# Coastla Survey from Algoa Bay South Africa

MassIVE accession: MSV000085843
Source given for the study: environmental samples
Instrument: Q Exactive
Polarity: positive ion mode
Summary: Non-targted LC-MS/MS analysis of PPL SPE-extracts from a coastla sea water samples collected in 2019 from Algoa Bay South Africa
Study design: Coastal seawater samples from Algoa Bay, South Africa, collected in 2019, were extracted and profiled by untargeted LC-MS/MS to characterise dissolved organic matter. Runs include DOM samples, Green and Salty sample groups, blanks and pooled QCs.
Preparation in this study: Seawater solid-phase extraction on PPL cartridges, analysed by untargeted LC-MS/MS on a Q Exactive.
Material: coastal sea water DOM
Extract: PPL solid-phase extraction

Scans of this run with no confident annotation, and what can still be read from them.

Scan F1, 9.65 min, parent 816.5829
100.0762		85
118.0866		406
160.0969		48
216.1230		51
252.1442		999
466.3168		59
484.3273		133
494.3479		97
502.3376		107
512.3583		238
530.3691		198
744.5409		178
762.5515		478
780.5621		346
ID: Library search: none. No formula scored well. Neutral losses: 2 H2O to 780.5621, 3 H2O to 762.5515. By mass alone: 118.0866 C5H12NO2+, 100.0762 C5H10NO+.

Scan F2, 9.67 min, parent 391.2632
93.0705		131 <C7H9+>
95.0496		166 <C6H7O+>
105.0703		152 <C8H9+>
107.0859		132 <C8H11+>
119.0857		129 <C9H11+>
135.0806		151 <C9H11O+>
143.0856		115 <C11H11+>
145.1013		200 <C11H13+>
157.1013		159 <C12H13+>
171.1169		132 <C13H15+>
191.1432		165 <C13H19O+>
205.1587		179 <C14H21O+>
297.1024		142
391.2632		999 <precursor>
ID: Ion formula probably C27H35O2+. (p = 0.63)

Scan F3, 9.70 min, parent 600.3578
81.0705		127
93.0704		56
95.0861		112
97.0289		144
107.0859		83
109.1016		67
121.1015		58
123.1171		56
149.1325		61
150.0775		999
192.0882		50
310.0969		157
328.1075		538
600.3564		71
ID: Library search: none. Candidate ion formulas, none certain: C32H50N5O4S+ (score 0.14, explains 100%). By mass alone: 150.0775 C6H8N5+, 149.1325 C11H17+, 123.1171 C9H15+, 121.1015 C9H13+, 109.1016 C8H13+, 107.0859 C8H11+, 97.0289 C5H5O2+, 95.0861 C7H11+, 93.0704 C7H9+, 81.0705 C6H9+.

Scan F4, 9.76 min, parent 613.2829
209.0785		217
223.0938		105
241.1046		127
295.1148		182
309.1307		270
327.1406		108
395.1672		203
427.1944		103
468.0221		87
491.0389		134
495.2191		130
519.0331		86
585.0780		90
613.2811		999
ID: The ion is C28H46NaO13+. Another ion of the same compound would help confirm this.

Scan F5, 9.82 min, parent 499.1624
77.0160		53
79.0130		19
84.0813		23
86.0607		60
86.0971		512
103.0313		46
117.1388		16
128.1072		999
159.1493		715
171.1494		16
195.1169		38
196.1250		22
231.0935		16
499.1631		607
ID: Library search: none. No formula scored well. By mass alone: 159.1493 C8H19N2O+, 128.1072 C7H14NO+, 86.0971 C5H12N+, 86.0607 C4H8NO+.

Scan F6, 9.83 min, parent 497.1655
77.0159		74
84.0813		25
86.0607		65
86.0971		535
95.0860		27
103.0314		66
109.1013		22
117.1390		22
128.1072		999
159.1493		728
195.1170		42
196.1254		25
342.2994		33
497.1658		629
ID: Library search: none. No formula scored well. By mass alone: 159.1493 C8H19N2O+, 128.1072 C7H14NO+, 86.0971 C5H12N+, 86.0607 C4H8NO+.

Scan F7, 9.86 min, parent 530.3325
81.0705		380 <C6H9+>
105.0703		445 <C8H9+>
110.0604		445
119.0857		521 <C9H11+>
121.1014		430 <C9H13+>
125.0712		999
133.1013		454 <C10H13+>
147.1168		416 <C11H15+>
159.1170		414 <C12H15+>
161.1325		826 <C12H17+>
171.1168		430 <C13H15+>
175.1482		674 <C13H19+>
241.1951		826 <C18H25+>
259.2056		799 <C18H27O+>
ID: The ion is C27H48NO9+. (p = 0.97)

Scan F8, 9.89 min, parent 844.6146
100.0762		83 <C5H10NO+>
118.0866		366 <C5H12NO2+>
160.0967		47 <C7H14NO3+>
184.0732		56
216.1229		53 <C10H18NO4+>
252.1442		999 <C10H22NO6+>
450.3577		68 <C27H48NO4+>
468.3701		42 <C27H50NO5+>
494.3480		161 <C28H48NO6+>
512.3582		389 <C28H50NO7+>
530.3683		310 <C28H52NO8+>
772.5720		151
790.5825		477
808.5923		329
ID: Ion formula probably C46H86NO12+. The call may need more than this one scan. (p = 0.51)

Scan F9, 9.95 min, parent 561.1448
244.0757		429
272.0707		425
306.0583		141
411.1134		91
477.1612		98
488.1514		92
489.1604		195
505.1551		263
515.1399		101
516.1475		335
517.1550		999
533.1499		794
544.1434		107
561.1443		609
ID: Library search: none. Candidate ion formulas, none certain: C17H30N4O15P+ (score 0.10, explains 100%); C28H25N4O7S+ (score 0.09, explains 100%). Neutral losses: CO to 533.1499, CO2 to 517.1550, CH2O2 to 515.1399.

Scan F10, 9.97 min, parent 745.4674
75.0447		999 <C3H7O2+>
85.0290		198 <C4H5O2+>
105.0702		110 <C8H9+>
119.0857		156 <C9H11+>
133.1014		108 <C10H13+>
145.1012		162 <C11H13+>
147.0805		102 <C10H11O+>
157.1012		140 <C12H13+>
159.1169		100 <C12H15+>
165.0911		226 <C10H13O2+>
203.1432		143 <C14H19O+>
221.1533		380 <C14H21O2+>
653.4058		110 <C39H57O8+ (loss of C7H8)>
745.4666		113 <precursor>
ID: Ion formula probably C46H65O8+. (p = 0.59)

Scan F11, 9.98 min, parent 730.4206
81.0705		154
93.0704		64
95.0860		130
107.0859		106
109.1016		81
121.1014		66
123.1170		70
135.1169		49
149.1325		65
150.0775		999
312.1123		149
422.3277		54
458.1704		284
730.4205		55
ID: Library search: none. No formula scored well. By mass alone: 150.0775 C6H8N5+, 149.1325 C11H17+, 123.1170 C9H15+, 121.1014 C9H13+, 109.1016 C8H13+, 107.0859 C8H11+, 95.0860 C7H11+, 93.0704 C7H9+, 81.0705 C6H9+.

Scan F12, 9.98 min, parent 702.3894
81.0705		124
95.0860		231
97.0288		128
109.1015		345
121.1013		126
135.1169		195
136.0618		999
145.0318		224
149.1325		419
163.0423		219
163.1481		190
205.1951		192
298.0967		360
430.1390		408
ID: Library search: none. No formula scored well. By mass alone: 163.1481 C12H19+, 149.1325 C11H17+, 136.0618 C5H6N5+, 135.1169 C10H15+, 121.1013 C9H13+, 109.1015 C8H13+, 97.0288 C5H5O2+, 95.0860 C7H11+, 81.0705 C6H9+.

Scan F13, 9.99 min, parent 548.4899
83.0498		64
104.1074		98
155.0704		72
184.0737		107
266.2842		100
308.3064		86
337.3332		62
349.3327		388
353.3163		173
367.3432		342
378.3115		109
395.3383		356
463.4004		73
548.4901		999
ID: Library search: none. No formula scored well. By mass alone: 155.0704 C8H11O3+, 104.1074 C5H14NO+, 83.0498 C5H7O+.

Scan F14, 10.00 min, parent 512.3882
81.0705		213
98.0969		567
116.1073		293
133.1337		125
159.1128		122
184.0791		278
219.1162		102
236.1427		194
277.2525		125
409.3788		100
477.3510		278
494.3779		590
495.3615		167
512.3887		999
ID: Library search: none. Candidate ion formulas, none certain: C28H54N3O3S+ (score 0.81, explains 100%). The first would be C28H53N3O3S as [M+H]+. If C28H54N3O3S+: fragments: 495.3615 C28H51N2O3S+, 494.3779 C28H52N3O2S+, 477.3510 C28H49N2O2S+, 409.3788 C25H49N2O2+, 277.2525 C19H33O+, 236.1427 C9H22N3O2S+, 219.1162 C9H19N2O2S+, 184.0791 C9H14NOS+, 159.1128 C7H15N2O2+, 133.1337 C6H17N2O+, 116.1073 C6H14NO+, 98.0969 C6H12N+, 81.0705 C6H9+. Neutral losses: NH3 to 495.3615, H2O to 494.3779, H2O + NH3 to 477.3510.

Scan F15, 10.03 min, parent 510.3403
81.0705		17
86.0969		14
95.0861		24
104.1074		83 <C5H14NO+>
109.1016		23
140.0683		618 <C5H11NNaO2+>
184.0734		57
186.0787		12
313.2742		35
389.2664		999 <C22H38NaO4+>
393.2613		37
407.2771		421 <C22H40NaO5+>
423.2716		142 <C22H40NaO6+ (loss of C4H9NO)>
510.3379		280 <precursor>
ID: Ion formula probably C26H49NNaO7+. (p = 0.53)

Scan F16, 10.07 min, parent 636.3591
83.0498		999 <C5H7O+>
101.0602		423 <C5H9O2+>
119.0705		14
183.1018		191 <C10H15O3+>
201.1124		77 <C10H17O4+>
219.1228		17
283.1534		19
301.1646		43 <C15H25O6+>
319.1748		14
401.2200		13
ID: C30H54NO13+; most likely C30H50O13 as [M+NH4]+. No structure assigned. (p = 0.83)

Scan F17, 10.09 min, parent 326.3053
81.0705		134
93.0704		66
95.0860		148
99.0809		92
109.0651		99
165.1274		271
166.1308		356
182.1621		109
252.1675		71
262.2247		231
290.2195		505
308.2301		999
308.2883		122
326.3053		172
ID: Ion formula probably C20H40NO2+. Much of the strong signal is not assigned to this ion.

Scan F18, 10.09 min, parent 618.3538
86.0970		999 <C5H12N+>
91.0548		382 <C7H7+>
105.0703		813 <C8H9+>
107.0495		833 <C7H7O+>
129.0700		480 <C10H9+>
131.0493		850 <C9H7O+>
157.0650		409 <C11H9O+>
157.1012		579 <C12H13+>
174.0914		469 <C11H12NO+>
199.1119		574 <C14H15O+>
202.0863		575 <C12H12NO2+>
296.1647		355 <C19H22NO2+>
381.2536		412 <C24H33N2O2+>
427.2593		959 <C25H35N2O4+>
ID: Ion formula probably C36H48N3O6+. (p = 0.63)

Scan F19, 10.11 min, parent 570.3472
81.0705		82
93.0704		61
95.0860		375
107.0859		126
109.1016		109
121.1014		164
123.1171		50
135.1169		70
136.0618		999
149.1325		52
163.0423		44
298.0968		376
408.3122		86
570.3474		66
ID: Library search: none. No formula scored well. By mass alone: 149.1325 C11H17+, 136.0618 C5H6N5+, 135.1169 C10H15+, 121.1014 C9H13+, 109.1016 C8H13+, 107.0859 C8H11+, 95.0860 C7H11+, 93.0704 C7H9+, 81.0705 C6H9+.

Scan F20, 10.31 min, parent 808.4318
83.0498		999 <C5H7O+>
87.0447		21
97.0652		13
101.0602		311 <C5H9O2+>
155.0711		23
169.0861		164 <C9H13O3+>
183.1018		131 <C10H15O3+>
184.0738		31
187.0964		46 <C9H15O4+>
201.1122		33
269.1371		27
283.1545		14
287.1479		31
301.1664		13
ID: C38H66NO17+; most likely C38H62O17 as [M+NH4]+. No structure assigned. (p = 0.77)

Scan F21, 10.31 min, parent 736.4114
81.0705		19
83.0498		999 <C5H7O+>
95.0859		19
97.0653		13
101.0601		342 <C5H9O2+>
109.1016		12
144.1021		16
183.1017		197 <C10H15O3+>
201.1121		73 <C10H17O4+>
219.1236		14
236.1491		70 <C10H22NO5+>
283.1537		20
301.1646		36
500.3938		14
ID: Ion formula probably C35H62NO15+. (p = 0.66)

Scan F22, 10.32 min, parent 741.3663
81.0706		66 <C6H9+>
123.0424		68 <C5H8NaO2+>
130.0652		592
223.0940		768 <C10H16NaO4+>
241.1046		280 <C10H18NaO5+>
323.1466		783 <C15H24NaO6+>
341.1567		240
423.1989		365 <C20H32NaO8+>
441.2105		192 <C20H34NaO9+>
523.2529		197 <C25H40NaO10+>
541.2613		85
623.3077		112 <C32H47O12+>
641.3120		69
741.3660		999 <precursor>
ID: C35H58NaO15+; most likely C35H58O15 as [M+Na]+. No structure assigned. (p = 0.81)

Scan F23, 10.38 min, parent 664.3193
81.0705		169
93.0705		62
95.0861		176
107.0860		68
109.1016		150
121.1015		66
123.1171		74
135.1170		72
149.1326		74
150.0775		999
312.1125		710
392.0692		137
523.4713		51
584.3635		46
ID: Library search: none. No formula scored well. By mass alone: 150.0775 C6H8N5+, 149.1326 C11H17+, 135.1170 C10H15+, 123.1171 C9H15+, 121.1015 C9H13+, 109.1016 C8H13+, 107.0860 C8H11+, 95.0861 C7H11+, 93.0705 C7H9+, 81.0705 C6H9+.

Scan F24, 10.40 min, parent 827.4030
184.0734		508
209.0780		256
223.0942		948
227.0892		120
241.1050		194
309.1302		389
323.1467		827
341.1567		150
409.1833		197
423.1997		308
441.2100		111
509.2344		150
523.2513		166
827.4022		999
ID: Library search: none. No formula scored well.

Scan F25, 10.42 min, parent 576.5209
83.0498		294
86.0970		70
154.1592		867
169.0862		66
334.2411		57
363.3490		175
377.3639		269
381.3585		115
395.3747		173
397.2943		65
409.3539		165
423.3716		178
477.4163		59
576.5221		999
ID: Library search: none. No formula scored well. By mass alone: 154.1592 C10H20N+, 86.0970 C5H12N+, 83.0498 C5H7O+.

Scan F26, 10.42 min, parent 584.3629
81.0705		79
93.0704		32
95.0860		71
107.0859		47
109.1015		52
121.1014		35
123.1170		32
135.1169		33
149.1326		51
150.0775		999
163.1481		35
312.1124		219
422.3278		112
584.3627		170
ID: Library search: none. No formula scored well. By mass alone: 150.0775 C6H8N5+, 149.1326 C11H17+, 109.1015 C8H13+, 95.0860 C7H11+, 81.0705 C6H9+.

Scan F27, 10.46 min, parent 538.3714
140.0683		659 <C5H11NNaO2+>
184.0736		11
417.2978		999 <C24H42NaO4+>
421.2924		42 <C23H42NaO5+>
435.3083		405 <C24H44NaO5+>
451.3031		128 <C24H44NaO6+ (loss of C4H9NO)>
538.3713		301 <precursor>
ID: Tentatively LDGCC 18:1, CCCCCCCCC=CCCCCCCCC(=O)OCC(O)COC(OCC[N+](C)(C)C)C(=O)[O-] or a related isomer (C28H53NO7, [M+Na]+). Another ion of the same compound would help confirm this. (p = 0.65)

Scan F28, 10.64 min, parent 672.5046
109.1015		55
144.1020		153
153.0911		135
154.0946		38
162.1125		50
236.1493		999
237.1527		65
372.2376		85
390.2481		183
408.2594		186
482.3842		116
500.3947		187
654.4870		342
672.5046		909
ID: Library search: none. No formula scored well. By mass alone: 144.1020 C7H14NO2+, 109.1015 C8H13+.

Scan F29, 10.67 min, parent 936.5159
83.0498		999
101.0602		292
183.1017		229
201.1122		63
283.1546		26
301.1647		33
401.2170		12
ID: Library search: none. No formula scored well. By mass alone: 101.0602 C5H9O2+, 83.0498 C5H7O+.
